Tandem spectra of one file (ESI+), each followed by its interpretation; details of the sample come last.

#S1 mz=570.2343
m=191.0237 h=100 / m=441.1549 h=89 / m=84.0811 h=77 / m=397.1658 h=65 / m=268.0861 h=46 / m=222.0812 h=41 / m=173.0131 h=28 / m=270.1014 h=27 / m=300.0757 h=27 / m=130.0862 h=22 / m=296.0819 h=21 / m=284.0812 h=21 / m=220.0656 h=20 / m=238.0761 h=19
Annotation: Ion formula C30H36NO10+; adduct and structure open. Another ion of the same compound would help confirm this. Retention 1.9 min.

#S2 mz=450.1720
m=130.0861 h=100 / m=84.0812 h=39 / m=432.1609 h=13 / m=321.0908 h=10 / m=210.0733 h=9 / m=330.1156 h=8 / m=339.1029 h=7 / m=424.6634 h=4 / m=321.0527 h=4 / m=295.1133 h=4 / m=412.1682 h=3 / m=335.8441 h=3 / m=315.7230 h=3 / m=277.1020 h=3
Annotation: Neutral losses: H2O to 432.1609. Tentative formulas, best first: C17H28N3O11+, score 0.67. Top candidate: [M+H]+ of C17H27N3O11. Under C17H28N3O11+: main product ions: 432.1609 C17H26N3O10+, 339.1029 C11H19N2O10+, 330.1156 C9H20N3O10+, 130.0861 C6H12NO2+, 84.0812 C5H10N+. Retention 1.9 min.

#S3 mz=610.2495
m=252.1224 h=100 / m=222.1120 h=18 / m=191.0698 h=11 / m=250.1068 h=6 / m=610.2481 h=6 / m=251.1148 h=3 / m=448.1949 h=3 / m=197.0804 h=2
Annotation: Tentative composition C29H40NO13+. Another ion of the same compound would help confirm this. Retention 1.9 min.
Peaks: 191.0698 C11H11O3+; 222.1120 C12H16NO3+; 250.1068 C13H16NO4+; 252.1224 C13H18NO4+; 610.2481 C29H40NO13+ (precursor)

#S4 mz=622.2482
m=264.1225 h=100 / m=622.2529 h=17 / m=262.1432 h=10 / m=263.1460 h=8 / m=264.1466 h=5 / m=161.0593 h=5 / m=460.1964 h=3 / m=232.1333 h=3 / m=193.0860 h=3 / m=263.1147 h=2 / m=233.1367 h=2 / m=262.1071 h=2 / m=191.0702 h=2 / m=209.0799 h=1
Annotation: Tentative composition C30H40NO13+. Retention 1.9 min.
Peaks: 161.0593 C10H9O2+; 262.1432 C15H20NO3+; 264.1225 C14H18NO4+; 622.2529 C30H40NO13+ (precursor)

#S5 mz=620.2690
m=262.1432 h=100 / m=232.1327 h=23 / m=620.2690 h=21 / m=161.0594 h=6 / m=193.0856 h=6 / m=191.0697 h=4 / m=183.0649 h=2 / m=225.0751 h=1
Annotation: Tentative formulas, best first: C31H42NO12+, score 0.36. Retention 1.9 min.

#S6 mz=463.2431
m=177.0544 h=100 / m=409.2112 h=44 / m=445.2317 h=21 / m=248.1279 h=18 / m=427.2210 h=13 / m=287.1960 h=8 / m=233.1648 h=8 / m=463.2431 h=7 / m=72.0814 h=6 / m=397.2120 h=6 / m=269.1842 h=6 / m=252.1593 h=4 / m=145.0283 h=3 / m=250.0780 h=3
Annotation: Tentative composition C24H35N2O7+. Retention 2.1 min.
Peaks: 72.0814 C4H10N+; 177.0544 C10H9O3+; 233.1648 C14H21N2O+; 248.1279 C14H18NO3+; 252.1593 C14H22NO3+; 287.1960 C14H27N2O4+ (loss of C10H8O3); 397.2120 C23H29N2O4+ (loss of CH6O3); 409.2112 C24H29N2O4+ (loss of 3 H2O); 427.2210 C24H31N2O5+ (loss of 2 H2O); 445.2317 C24H33N2O6+ (loss of H2O); 463.2431 C24H35N2O7+ (precursor)

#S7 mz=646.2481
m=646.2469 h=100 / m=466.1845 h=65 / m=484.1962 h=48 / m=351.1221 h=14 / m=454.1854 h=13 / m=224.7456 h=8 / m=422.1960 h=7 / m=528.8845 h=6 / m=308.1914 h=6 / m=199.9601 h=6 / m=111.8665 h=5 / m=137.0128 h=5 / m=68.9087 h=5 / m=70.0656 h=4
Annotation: Neutral losses: C6H10O5 to 484.1962, C6H12O6 to 466.1845. By mass alone: 70.0656 C4H8N+. Retention 2.1 min.

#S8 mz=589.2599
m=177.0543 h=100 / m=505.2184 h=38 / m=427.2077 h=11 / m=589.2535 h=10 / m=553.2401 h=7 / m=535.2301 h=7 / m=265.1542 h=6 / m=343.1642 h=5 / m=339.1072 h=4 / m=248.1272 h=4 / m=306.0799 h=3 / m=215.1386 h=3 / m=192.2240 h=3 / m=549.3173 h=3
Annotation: Neutral losses: C6H10O5 to 427.2077. Tentative formulas, best first: C26H41N2O13+, score 0.14. Retention 2.3 min.

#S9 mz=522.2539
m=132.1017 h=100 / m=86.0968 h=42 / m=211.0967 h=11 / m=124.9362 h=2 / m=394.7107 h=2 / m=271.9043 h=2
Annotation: Tentative composition C23H40NO12+. Likely class: Prenol lipids. A better scan would help confirm this. Retention 2.3 min.
Peaks: 211.0967 C11H15O4+

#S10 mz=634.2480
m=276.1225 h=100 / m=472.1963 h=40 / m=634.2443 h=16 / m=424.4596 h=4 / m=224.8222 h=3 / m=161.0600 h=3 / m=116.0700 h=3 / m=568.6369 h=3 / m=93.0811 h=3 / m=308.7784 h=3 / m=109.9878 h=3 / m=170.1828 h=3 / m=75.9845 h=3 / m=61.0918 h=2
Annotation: Neutral losses: C6H10O5 to 472.1963. Tentative formulas, best first: C31H40NO13+, score 0.29. Retention 3.0 min.

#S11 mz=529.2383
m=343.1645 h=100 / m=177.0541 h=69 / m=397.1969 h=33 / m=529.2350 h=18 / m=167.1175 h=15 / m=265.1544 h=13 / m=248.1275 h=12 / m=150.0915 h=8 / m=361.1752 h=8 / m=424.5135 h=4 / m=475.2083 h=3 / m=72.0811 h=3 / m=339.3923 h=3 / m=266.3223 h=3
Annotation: Tentative composition C24H37N2O11+. Another ion of the same compound would help confirm this. Retention 3.3 min.
Peaks: 150.0915 C9H12NO+; 167.1175 C9H15N2O+; 177.0541 C10H9O3+; 248.1275 C14H18NO3+; 265.1544 C14H21N2O3+; 343.1645 C16H25NO7+•; 361.1752 C19H25N2O5+ (loss of C5H12O6); 397.1969 C19H29N2O7+ (loss of C5H8O4); 529.2350 C24H37N2O11+ (precursor)

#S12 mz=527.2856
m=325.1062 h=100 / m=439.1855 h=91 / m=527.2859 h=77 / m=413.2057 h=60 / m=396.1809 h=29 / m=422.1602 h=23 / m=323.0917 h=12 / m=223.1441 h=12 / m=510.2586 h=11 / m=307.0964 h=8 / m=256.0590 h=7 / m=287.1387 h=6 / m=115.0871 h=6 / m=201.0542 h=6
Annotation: Neutral losses: NH3 to 510.2586. By mass alone: 115.0871 C5H11N2O+. Tentative formulas, best first: C28H39N4O6+, score 0.41. Retention 3.4 min.

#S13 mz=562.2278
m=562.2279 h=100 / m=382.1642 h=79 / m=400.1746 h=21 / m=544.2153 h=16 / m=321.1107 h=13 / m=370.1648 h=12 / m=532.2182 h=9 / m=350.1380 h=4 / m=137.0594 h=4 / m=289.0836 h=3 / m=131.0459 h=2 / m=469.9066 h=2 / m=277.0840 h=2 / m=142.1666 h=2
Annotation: C28H36NO11+; most likely C28H35NO11 as [M+H]+. No structure assigned. Retention 3.4 min.
Peaks: 137.0594 C8H9O2+; 350.1380 C21H20NO4+; 370.1648 C21H24NO5+ (loss of C7H12O6); 382.1642 C22H24NO5+ (loss of C6H12O6); 400.1746 C22H26NO6+ (loss of C6H10O5); 532.2182 C27H34NO10+ (loss of CH2O); 562.2279 C28H36NO11+ (precursor)

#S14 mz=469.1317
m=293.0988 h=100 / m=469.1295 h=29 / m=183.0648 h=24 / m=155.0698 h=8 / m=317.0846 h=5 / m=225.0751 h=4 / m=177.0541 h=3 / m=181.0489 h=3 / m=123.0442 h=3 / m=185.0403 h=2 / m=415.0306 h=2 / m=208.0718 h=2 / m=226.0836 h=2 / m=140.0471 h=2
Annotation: Tentative composition C19H26NaO12+. Retention 3.4 min.
Peaks: 155.0698 C8H11O3+; 183.0648 C9H11O4+; 225.0751 C11H13O5+; 293.0988 C13H18NaO6+ (loss of C6H8O6); 317.0846 C11H18NaO9+ (loss of C8H8O3); 469.1295 C19H26NaO12+ (precursor)
Chance of each structure for C19H26O12 [M+Na]+: O=C(O)C1OC(OC2C(O)C(CO)OC(OCc3ccccc3)C2O)C(O)C(O)C1O, p=0.12; something else, p=0.88

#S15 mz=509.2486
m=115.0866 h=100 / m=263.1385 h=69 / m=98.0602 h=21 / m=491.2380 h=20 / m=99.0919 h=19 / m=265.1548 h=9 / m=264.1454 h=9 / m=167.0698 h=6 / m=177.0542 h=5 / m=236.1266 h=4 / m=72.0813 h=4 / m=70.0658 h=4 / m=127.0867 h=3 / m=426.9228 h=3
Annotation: Neutral losses: H2O to 491.2380. Tentative formulas, best first: C25H37N2O9+, score 0.66. Under C25H37N2O9+: fragment formulas: 491.2380 C25H35N2O8+, 265.1548 C14H21N2O3+, 264.1454 C11H22NO6+, 263.1385 C14H19N2O3+, 177.0542 C10H9O3+, 167.0698 C9H11O3+, 115.0866 C5H11N2O+, 99.0919 C5H11N2+, 98.0602 C5H8NO+, 72.0813 C4H10N+. Retention 3.5 min.

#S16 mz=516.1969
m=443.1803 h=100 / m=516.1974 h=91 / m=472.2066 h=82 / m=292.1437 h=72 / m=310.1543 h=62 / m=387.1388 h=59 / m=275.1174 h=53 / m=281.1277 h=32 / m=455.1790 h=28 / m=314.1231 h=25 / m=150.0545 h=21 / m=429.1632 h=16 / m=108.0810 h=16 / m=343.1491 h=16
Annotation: Neutral losses: CO2 to 472.2066. By mass alone: 108.0810 C7H10N+. Retention 3.6 min.

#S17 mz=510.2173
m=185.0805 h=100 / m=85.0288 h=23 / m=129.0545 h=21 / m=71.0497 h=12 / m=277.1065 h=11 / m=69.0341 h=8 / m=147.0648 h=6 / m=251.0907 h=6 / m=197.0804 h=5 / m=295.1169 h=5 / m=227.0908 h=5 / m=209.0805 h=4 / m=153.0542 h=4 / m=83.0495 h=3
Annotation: [M+NH4]+ of C21H32O13; a weak lead is COc1cc(OC2OC(CO)C(O)C(O)C2OC2OC(C)C(O)C(O)C2O)cc(OC)c1OC or something close to it. Retention 3.7 min.
Peaks: 69.0341 C4H5O+; 71.0497 C4H7O+; 85.0288 C4H5O2+; 129.0545 C6H9O3+; 147.0648 C6H11O4+; 185.0805 C9H13O4+; 197.0804 C10H13O4+; 227.0908 C11H15O5+; 251.0907 C13H15O5+; 277.1065 C15H17O5+

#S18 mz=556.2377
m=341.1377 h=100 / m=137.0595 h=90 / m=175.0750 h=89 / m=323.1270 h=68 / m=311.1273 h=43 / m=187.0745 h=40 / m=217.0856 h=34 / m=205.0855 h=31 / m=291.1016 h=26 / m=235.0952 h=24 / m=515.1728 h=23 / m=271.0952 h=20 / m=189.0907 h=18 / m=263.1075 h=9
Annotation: Ion formula C26H38NO12+; adduct and structure open. Retention 3.7 min.

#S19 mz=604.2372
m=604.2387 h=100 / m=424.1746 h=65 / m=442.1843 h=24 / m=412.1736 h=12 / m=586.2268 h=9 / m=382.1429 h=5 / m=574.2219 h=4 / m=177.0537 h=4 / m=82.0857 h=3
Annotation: Tentative composition C30H38NO12+. Retention 3.7 min.
Peaks: 412.1736 C20H28O9+•; 424.1746 C24H26NO6+ (loss of C6H12O6); 586.2268 C30H36NO11+ (loss of H2O); 604.2387 C30H38NO12+ (precursor)

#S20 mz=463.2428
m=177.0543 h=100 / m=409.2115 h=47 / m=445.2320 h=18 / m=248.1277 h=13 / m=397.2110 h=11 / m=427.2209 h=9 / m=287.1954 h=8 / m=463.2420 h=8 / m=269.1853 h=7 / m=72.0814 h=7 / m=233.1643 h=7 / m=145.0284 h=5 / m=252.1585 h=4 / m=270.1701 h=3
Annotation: Tentative composition C24H35N2O7+. Retention 3.7 min.
Peaks: 72.0814 C4H10N+; 145.0284 C9H5O2+; 177.0543 C10H9O3+; 233.1643 C14H21N2O+; 248.1277 C14H18NO3+; 252.1585 C14H22NO3+; 269.1853 C14H25N2O3+ (loss of C10H10O4); 287.1954 C14H27N2O4+ (loss of C10H8O3); 397.2110 C23H29N2O4+ (loss of CH6O3); 409.2115 C24H29N2O4+ (loss of 3 H2O); 427.2209 C24H31N2O5+ (loss of 2 H2O); 445.2320 C24H33N2O6+ (loss of H2O); 463.2420 C24H35N2O7+ (precursor)

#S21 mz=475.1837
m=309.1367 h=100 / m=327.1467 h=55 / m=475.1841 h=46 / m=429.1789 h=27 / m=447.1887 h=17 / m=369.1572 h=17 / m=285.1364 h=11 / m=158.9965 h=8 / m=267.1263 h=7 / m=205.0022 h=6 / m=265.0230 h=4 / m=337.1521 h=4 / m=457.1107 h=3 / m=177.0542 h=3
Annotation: Tentative composition C25H28N2NaO6+. Another ion of the same compound would help confirm this. Retention 3.8 min.
Peaks: 285.1364 C18H18N2Na+ (loss of C7H10O6); 309.1367 C20H18N2Na+ (loss of C5H10O6); 327.1467 C20H20N2NaO+ (loss of C5H8O5); 337.1521 C18H22N2NaO3+ (loss of C7H6O3); 369.1572 C22H22N2NaO2+ (loss of C3H6O4); 429.1789 C24H26N2NaO4+ (loss of CH2O2); 447.1887 C24H28N2NaO5+ (loss of CO); 475.1841 C25H28N2NaO6+ (precursor)

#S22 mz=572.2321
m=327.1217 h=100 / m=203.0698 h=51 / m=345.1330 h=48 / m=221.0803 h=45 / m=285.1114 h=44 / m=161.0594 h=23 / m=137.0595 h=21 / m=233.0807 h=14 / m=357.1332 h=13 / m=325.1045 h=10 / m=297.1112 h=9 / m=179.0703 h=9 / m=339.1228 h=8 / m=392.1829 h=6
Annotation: C26H38NO13+; most likely C26H34O13 as [M+NH4]+. No structure assigned. Retention 3.9 min.
Peaks: 137.0595 C8H9O2+; 161.0594 C10H9O2+; 179.0703 C10H11O3+; 203.0698 C12H11O3+; 221.0803 C12H13O4+; 233.0807 C13H13O4+; 285.1114 C17H17O4+; 297.1112 C18H17O4+; 345.1330 C19H21O6+

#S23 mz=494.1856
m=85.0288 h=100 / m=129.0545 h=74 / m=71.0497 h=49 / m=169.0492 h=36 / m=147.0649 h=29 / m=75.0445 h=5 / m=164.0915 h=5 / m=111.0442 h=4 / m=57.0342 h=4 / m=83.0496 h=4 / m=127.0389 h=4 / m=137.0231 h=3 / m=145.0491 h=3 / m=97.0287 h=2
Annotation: [M+NH4]+ of C20H28O13; a weak lead is COc1cc(C(=O)O)ccc1OC1OC(CO)C(O)C(O)C1OC1OC(C)C(O)C(O)C1O or something close to it. Likely class: Tannins. Retention 4.0 min.
Peaks: 57.0342 C3H5O+; 71.0497 C4H7O+; 75.0445 C3H7O2+; 83.0496 C5H7O+; 85.0288 C4H5O2+; 111.0442 C6H7O2+; 129.0545 C6H9O3+; 147.0649 C6H11O4+; 164.0915 C6H14NO4+; 169.0492 C8H9O4+

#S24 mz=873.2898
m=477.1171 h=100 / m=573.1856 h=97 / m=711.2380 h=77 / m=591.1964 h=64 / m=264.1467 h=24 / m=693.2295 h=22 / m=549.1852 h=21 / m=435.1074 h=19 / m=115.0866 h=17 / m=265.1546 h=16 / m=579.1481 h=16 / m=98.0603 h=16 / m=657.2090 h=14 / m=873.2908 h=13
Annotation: Neutral losses: C6H10O5 to 711.2380, C6H12O6 to 693.2295, C12H20O10 to 549.1852. By mass alone: 115.0866 C5H11N2O+, 98.0603 C5H8NO+. Retention 4.1 min.

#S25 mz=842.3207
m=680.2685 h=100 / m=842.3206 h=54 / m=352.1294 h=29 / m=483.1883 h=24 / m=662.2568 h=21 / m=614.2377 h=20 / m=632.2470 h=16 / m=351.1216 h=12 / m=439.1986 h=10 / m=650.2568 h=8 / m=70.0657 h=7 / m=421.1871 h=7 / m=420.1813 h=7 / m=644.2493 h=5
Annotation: Neutral losses: C6H10O5 to 680.2685, C6H12O6 to 662.2568. By mass alone: 70.0657 C4H8N+. Retention 4.1 min.

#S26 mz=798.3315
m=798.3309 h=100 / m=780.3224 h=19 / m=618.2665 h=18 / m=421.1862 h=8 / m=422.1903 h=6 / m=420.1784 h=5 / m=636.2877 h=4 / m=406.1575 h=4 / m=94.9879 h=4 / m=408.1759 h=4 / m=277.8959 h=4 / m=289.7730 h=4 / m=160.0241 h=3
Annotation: Neutral losses: H2O to 780.3224, C6H12O6 to 618.2665. Retention 4.2 min.

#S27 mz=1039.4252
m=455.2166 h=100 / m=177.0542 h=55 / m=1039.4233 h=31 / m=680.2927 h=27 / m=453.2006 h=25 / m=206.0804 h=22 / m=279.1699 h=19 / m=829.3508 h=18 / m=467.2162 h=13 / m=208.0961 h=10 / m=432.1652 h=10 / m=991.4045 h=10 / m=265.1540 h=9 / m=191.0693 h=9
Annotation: Tentative composition C44H72NaO26+. Another ion of the same compound would help confirm this. Retention 4.2 min.

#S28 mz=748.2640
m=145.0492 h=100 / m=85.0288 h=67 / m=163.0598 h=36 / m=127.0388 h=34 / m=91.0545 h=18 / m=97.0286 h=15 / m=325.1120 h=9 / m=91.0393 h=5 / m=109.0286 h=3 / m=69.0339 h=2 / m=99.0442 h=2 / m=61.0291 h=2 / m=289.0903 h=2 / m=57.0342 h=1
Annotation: Tentative composition C32H46NO19+. A better scan would help confirm this. Retention 4.2 min.
Peaks: 85.0288 C4H5O2+; 91.0393 C3H7O3+; 91.0545 C7H7+; 97.0286 C5H5O2+; 127.0388 C6H7O3+; 145.0492 C6H9O4+; 163.0598 C6H11O5+; 325.1120 C12H21O10+

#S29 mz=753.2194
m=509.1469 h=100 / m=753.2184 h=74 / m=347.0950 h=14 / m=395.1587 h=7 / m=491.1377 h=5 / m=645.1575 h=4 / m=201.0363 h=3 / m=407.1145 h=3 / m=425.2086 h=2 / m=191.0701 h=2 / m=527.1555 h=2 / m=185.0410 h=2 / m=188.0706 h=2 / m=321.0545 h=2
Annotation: Tentative composition C32H42NaO19+. Retention 4.2 min.
Peaks: 347.0950 C12H20NaO10+; 509.1469 C18H30NaO15+; 753.2184 C32H42NaO19+ (precursor)

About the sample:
Species: Celtis occidentalis
Acquired on: Orbitrap Fusion
Setting: botanical garden, adult live plants
Material: stem
Study: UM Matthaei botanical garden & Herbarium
